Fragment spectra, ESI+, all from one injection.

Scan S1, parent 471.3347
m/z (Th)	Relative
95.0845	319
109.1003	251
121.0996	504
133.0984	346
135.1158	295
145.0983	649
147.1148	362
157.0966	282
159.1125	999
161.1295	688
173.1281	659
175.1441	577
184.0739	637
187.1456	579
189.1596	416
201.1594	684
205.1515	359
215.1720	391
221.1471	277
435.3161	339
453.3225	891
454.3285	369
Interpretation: Precursor loses 2 H2O to 435.3161. tR 5.8 min.

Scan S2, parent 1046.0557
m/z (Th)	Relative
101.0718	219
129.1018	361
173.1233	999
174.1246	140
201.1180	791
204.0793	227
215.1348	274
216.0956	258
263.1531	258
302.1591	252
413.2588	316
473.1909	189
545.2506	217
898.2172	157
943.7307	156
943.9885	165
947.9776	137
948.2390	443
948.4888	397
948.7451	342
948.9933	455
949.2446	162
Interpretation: Fragments with one fitting formula: 101.0718 C4H9N2O+. tR 5.8 min.

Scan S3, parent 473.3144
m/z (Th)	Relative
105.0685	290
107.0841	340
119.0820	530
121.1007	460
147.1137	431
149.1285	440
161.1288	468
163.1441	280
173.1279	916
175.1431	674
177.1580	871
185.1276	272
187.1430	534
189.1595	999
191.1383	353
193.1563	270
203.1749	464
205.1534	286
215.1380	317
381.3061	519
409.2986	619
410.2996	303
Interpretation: Precursor loses CH2O2 + H2O to 409.2986. Fragments with one fitting formula: 163.1441 C7H19N2O2+, 149.1285 C6H17N2O2+, 121.1007 C9H13+. tR 6.1 min.

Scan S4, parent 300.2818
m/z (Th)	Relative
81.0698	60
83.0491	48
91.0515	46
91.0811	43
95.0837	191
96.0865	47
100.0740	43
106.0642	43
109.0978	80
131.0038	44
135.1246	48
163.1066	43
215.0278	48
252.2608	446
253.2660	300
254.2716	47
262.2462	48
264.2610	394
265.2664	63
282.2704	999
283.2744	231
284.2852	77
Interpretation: Precursor loses H2O to 282.2704, 2 H2O to 264.2610. Fragments with one fitting formula: 81.0698 C6H9+. tR 6.0 min.

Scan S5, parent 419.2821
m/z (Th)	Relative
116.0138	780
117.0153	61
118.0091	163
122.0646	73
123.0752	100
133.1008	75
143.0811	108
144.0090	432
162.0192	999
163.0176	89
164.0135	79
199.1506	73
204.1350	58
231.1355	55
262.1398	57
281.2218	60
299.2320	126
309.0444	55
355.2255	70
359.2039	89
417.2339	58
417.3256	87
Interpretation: Fragments with one fitting formula: 143.0811 C6H11N2O2+, 133.1008 C10H13+. tR 5.9 min.

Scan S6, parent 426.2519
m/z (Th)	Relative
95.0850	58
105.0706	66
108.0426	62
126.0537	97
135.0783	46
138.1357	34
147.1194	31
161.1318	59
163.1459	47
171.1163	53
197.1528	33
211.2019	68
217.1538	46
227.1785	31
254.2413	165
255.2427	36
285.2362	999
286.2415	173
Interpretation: Fragments with one fitting formula: 105.0706 C8H9+, 95.0850 C7H11+. tR 5.8 min.

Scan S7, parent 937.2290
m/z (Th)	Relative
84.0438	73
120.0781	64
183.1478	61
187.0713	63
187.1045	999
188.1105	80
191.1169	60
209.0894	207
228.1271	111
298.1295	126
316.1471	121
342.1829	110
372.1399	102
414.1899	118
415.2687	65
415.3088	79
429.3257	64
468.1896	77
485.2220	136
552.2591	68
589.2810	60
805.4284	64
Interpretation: Fragments with one fitting formula: 84.0438 C4H6NO+. tR 5.9 min.

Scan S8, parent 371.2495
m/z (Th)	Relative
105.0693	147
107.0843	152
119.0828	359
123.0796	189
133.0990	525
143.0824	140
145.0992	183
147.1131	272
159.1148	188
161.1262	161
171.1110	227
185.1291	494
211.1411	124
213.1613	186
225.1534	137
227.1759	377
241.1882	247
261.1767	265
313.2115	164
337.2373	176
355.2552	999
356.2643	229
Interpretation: Fragments with one fitting formula: 105.0693 C8H9+. tR 5.7 min.

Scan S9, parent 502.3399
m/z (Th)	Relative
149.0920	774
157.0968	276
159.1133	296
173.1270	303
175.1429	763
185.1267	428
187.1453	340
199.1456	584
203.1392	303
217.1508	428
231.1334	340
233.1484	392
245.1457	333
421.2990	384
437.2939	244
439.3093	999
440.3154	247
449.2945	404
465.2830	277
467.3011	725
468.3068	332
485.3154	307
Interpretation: Precursor loses NH3 to 485.3154. Fragments with one fitting formula: 149.0920 C5H13N2O3+. Ranked ion formulas (unconfirmed): C27H44N5O4+ (82% of fragment height). tR 5.9 min.

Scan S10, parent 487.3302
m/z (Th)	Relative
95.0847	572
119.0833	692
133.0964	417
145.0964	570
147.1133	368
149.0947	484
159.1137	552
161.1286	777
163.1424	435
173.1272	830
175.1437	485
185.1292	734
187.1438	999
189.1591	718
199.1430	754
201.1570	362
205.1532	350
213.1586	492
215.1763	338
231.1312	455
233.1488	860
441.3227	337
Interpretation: Fragments with one fitting formula: 145.0964 C6H13N2O2+, 133.0964 C5H13N2O2+. tR 5.7 min.

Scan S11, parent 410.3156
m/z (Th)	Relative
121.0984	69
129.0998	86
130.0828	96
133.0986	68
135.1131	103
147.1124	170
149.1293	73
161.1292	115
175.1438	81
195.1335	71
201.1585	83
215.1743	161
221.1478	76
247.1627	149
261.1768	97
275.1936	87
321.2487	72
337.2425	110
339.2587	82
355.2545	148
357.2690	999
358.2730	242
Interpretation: Fragments with one fitting formula: 147.1124 C6H15N2O2+. tR 5.9 min.

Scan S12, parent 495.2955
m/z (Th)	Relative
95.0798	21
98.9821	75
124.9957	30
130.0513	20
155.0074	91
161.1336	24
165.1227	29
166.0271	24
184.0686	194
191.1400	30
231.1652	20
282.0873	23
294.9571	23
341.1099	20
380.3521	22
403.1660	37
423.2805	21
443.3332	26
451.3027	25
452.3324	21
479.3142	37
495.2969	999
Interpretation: Fragments with one fitting formula: 165.1227 C6H17N2O3+, 161.1336 C12H17+. tR 6.1 min.

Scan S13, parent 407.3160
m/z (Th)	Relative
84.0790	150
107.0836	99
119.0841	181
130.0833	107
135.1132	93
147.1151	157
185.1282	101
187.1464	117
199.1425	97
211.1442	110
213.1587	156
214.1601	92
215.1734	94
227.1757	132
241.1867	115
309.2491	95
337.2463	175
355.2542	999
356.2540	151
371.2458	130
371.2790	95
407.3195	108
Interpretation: No annotation. tR 5.8 min.

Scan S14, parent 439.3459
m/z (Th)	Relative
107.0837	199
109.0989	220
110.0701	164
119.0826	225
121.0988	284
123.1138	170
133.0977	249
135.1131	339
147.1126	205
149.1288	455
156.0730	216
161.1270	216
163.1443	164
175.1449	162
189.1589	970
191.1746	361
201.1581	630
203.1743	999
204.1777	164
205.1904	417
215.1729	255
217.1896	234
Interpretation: Fragments with one fitting formula: 163.1443 C7H19N2O2+, 147.1126 C6H15N2O2+. tR 6.0 min.

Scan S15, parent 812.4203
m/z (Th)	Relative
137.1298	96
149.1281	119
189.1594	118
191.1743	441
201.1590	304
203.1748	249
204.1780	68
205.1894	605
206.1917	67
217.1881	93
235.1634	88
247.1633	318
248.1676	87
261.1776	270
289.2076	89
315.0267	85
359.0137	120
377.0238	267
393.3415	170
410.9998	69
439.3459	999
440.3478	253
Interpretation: Fragments with one fitting formula: 149.1281 C6H17N2O2+. tR 6.1 min.

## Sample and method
Sample origin: Mus musculus
Instrument: impact
Study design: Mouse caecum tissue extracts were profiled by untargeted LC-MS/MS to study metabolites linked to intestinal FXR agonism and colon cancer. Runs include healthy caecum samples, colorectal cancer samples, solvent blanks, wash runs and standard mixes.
Run details: method: C18 RP-UHPLC, Bruker Maxis Impact, positive ESI; extract: methanol-water (1:1); health: healthy; material: caecum tissue
Project: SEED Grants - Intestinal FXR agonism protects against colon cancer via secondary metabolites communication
Tags: SEED Grants, Mouse, GNPS, Metabolomics
